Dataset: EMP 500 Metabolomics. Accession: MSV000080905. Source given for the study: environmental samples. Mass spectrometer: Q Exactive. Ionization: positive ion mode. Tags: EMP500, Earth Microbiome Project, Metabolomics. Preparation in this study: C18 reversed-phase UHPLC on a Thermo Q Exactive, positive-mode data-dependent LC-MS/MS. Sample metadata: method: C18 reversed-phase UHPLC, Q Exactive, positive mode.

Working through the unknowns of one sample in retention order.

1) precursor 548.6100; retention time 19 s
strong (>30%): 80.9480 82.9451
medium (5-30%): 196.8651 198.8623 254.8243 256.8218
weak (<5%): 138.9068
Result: Reads as inorganic or metal-containing ion.

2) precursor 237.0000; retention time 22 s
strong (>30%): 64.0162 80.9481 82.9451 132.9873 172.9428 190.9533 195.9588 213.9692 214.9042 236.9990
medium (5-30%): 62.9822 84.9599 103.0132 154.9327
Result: Reads as inorganic or metal-containing ion.

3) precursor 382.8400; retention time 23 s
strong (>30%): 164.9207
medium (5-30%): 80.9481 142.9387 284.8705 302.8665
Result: Reads as inorganic or metal-containing ion.

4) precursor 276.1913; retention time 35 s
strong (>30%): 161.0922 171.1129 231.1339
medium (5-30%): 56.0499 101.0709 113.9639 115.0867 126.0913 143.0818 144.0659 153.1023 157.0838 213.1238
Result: Formula candidates: C12H26N3O4+ (score 0.34, explains 77%). Losses from the precursor: C2H7N to 231.1339. By mass alone: 161.0922 C6H13N2O3+, 144.0659 C6H10NO3+, 143.0818 C6H11N2O2+, 115.0867 C5H11N2O+, 101.0709 C4H9N2O+, 56.0499 C3H6N+.

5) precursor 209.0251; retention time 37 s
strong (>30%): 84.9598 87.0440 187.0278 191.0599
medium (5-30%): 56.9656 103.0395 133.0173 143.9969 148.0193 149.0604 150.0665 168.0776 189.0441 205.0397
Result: By mass alone: 103.0395 C4H7O3+.

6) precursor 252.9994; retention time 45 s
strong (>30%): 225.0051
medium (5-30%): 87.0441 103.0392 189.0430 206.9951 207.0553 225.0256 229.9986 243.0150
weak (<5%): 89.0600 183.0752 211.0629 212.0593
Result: Formula candidates: C11H9O3S2+ (score 0.13, explains 37%). Losses from the precursor: CO to 225.0051, CH2O2 to 206.9951. By mass alone: 87.0441 C4H7O2+.

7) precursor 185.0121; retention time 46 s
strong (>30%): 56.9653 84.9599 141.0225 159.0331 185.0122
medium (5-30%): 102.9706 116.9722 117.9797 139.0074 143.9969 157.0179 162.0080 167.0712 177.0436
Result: Probably not a sample metabolite as such: calcium adduct ion, CaC6H9O4+.

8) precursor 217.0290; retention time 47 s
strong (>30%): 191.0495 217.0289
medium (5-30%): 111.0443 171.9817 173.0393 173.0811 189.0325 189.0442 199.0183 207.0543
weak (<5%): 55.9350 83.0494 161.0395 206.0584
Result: Losses from the precursor: H2O to 199.0183, CO2 to 173.0393. By mass alone: 111.0443 C6H7O2+, 83.0494 C5H7O+.

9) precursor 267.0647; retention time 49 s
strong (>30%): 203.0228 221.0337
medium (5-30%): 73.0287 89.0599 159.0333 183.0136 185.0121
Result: By mass alone: 89.0599 C4H9O2+, 73.0287 C3H5O2+.

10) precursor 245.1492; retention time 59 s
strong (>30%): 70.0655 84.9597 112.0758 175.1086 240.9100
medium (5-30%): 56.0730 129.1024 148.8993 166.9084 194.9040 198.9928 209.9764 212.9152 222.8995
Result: C11H21N2O4+; most likely C11H20N2O4 as [M+H]+. No structure assigned. Class: Carboxylic acids and derivatives.
Annotated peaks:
- m/z 70.0655 C4H8N+ (C7H13NO4 lost)
- m/z 112.0758 C6H10NO+ (C5H11NO3 lost)
- m/z 129.1024 C6H13N2O+ (C5H8O3 lost)
- m/z 175.1086 C7H15N2O3+ (C4H6O lost)

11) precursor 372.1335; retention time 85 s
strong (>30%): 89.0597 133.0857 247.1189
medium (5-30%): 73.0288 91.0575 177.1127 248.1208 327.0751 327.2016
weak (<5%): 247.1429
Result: Losses from the precursor: C2H7N to 327.0751. By mass alone: 89.0597 C4H9O2+, 73.0288 C3H5O2+. Commonly read as 89.0597 (polyethylene glycol unit), though other structures fit.

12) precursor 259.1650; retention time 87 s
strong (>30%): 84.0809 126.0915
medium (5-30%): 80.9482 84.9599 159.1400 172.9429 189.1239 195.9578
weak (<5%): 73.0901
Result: C12H23N2O4+; most likely C12H22N2O4 as [M+H]+. No structure assigned. Class: Carboxylic acids and derivatives. This scan alone may not settle the call.
Possible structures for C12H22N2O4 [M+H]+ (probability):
- CCCC(=O)NCCCCC(NC(C)=O)C(=O)O (in silico) (0.10)
- CCCC(=O)NC(CCCCNC(C)=O)C(=O)O (in silico) (0.10)
- something else (0.80)
Annotated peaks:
- m/z 84.0809 C5H10N+ (C7H13NO4 lost)
- m/z 126.0915 C7H12NO+ (C5H11NO3 lost)
- m/z 189.1239 C8H17N2O3+ (C4H6O lost)

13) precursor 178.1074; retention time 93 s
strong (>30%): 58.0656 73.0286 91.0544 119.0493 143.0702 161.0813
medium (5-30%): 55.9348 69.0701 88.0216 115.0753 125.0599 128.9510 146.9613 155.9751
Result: The ion is C7H16NO4+.
Annotated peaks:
- m/z 58.0656 C3H8N+ (C4H8O4 lost)
- m/z 69.0701 C5H9+ (C2H7NO4 lost)
- m/z 73.0286 C3H5O2+ (C4H11NO2 lost)
- m/z 115.0753 C6H11O2+ (CH5NO2 lost)
- m/z 125.0599 C7H9O2+ (2 H2O + NH3 lost)
- m/z 143.0702 C7H11O3+ (H2O + NH3 lost)
- m/z 161.0813 C7H13O4+ (NH3 lost)

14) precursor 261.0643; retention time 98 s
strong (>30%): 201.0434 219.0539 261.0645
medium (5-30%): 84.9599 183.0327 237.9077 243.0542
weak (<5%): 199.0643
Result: Formula candidates: C9H14N2O5P+ (score 0.17, explains 74%); C10H14ClN2O4+ (score 0.11, explains 74%). Losses from the precursor: H2O to 243.0542, C2H2O to 219.0539, C2H4O2 to 201.0434.

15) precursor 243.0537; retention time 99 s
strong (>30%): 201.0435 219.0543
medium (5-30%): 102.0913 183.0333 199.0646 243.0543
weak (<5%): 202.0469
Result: Losses from the precursor: C2H2O to 201.0435, C2H4O2 to 183.0333.

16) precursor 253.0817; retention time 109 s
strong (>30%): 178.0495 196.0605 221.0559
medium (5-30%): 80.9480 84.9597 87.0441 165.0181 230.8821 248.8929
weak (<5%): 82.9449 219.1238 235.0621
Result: C11H13N2O5+; most likely C11H12N2O5 as [M+H]+. No structure assigned.
Annotated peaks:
- m/z 87.0441 C4H7O2+ (C7H6N2O3 lost)
- m/z 165.0181 C8H5O4+ (C3H8N2O lost)
- m/z 178.0495 C9H8NO3+ (C2H5NO2 lost)
- m/z 196.0605 C9H10NO4+ (C2H3NO lost)
- m/z 221.0559 C10H9N2O4+ (CH4O lost)

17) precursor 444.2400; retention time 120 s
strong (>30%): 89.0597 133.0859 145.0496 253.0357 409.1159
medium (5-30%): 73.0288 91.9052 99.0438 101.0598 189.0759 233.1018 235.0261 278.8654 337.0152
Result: Formula candidates: C25H34NO6+ (score 0.11, explains 72%). By mass alone: 101.0598 C5H9O2+, 89.0597 C4H9O2+, 73.0288 C3H5O2+. Commonly read as 89.0597 (polyethylene glycol unit), though other structures fit.

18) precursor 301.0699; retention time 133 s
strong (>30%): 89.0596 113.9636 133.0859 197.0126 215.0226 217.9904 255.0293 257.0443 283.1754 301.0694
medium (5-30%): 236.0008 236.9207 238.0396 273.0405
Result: Losses from the precursor: C2H6O to 255.0293. By mass alone: 89.0596 C4H9O2+. Commonly read as 89.0596 (polyethylene glycol unit), though other structures fit.

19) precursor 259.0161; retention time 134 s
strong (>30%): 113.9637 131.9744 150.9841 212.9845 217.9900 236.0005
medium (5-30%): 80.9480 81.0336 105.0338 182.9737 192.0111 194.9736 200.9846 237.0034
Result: Reads as inorganic or metal-containing ion.

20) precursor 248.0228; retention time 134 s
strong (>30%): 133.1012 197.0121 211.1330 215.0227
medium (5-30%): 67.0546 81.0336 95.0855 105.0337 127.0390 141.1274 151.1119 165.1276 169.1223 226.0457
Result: By mass alone: 81.0336 C5H5O+, 67.0546 C5H7+.

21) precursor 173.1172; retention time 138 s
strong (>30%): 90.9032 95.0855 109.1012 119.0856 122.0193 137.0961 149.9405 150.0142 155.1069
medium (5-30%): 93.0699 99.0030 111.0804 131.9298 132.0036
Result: C9H17O3+; most likely C9H16O3 as [M+H]+. No structure assigned.

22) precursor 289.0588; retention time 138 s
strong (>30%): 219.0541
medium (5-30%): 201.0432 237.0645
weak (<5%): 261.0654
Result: Formula candidates: C8H19O7P2+ (score 0.09, explains 85%).

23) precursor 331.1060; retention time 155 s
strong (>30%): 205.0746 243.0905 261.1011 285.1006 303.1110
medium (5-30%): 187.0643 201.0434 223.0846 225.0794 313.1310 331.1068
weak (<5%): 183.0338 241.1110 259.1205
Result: Losses from the precursor: CO to 303.1110, CH2O2 to 285.1006.

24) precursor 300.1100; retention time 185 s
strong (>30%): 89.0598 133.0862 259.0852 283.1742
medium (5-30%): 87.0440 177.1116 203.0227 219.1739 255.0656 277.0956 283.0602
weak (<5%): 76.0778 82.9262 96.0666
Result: By mass alone: 133.0862 C6H13O3+, 89.0598 C4H9O2+, 87.0440 C4H7O2+. Commonly read as 133.0862 (polyethylene glycol unit), 89.0598 (polyethylene glycol unit), though other structures fit.

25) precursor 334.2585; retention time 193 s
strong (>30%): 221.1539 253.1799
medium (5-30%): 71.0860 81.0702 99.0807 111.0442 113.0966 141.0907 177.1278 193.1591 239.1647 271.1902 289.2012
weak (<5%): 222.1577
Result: C17H36NO5+; most likely C17H32O5 as [M+NH4]+. No structure assigned.
Annotated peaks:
- m/z 71.0860 C5H11+
- m/z 81.0702 C6H9+
- m/z 99.0807 C6H11O+
- m/z 111.0442 C6H7O2+
- m/z 113.0966 C7H13O+
- m/z 141.0907 C8H13O2+ (C9H23NO3 lost)
- m/z 177.1278 C12H17O+ (C5H19NO4 lost)
- m/z 221.1539 C14H21O2+ (C3H15NO3 lost)
- m/z 239.1647 C14H23O3+ (C3H13NO2 lost)
- m/z 253.1799 C15H25O3+ (C2H11NO2 lost)
- m/z 271.1902 C15H27O4+ (C2H9NO lost)
- m/z 289.2012 C15H29O5+ (C2H7N lost)

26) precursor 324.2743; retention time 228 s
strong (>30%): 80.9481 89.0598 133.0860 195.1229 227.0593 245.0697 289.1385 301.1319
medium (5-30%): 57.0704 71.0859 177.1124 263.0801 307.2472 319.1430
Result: C16H38NO5+; most likely C16H34O5 as [M+NH4]+. No structure assigned. Much of the strong signal is not assigned to this ion.

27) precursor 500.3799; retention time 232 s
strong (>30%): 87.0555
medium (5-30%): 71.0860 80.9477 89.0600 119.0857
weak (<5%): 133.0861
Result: Formula candidates: C25H50N5O5+ (score 0.15, explains 76%). By mass alone: 119.0857 C9H11+, 89.0600 C4H9O2+, 87.0555 C3H7N2O+, 71.0860 C5H11+.

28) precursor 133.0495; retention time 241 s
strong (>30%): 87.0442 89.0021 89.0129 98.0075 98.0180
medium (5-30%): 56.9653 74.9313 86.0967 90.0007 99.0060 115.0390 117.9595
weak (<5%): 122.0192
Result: Losses from the precursor: H2O to 115.0390, CH2O2 to 87.0442. By mass alone: 115.0390 C5H7O3+, 87.0442 C4H7O2+.

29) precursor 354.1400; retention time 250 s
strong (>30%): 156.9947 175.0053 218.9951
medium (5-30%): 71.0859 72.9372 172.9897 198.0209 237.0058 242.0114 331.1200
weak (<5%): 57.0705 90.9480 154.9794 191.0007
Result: Probably not a sample metabolite as such: iron adduct ion, FeC13H32NO4S+.
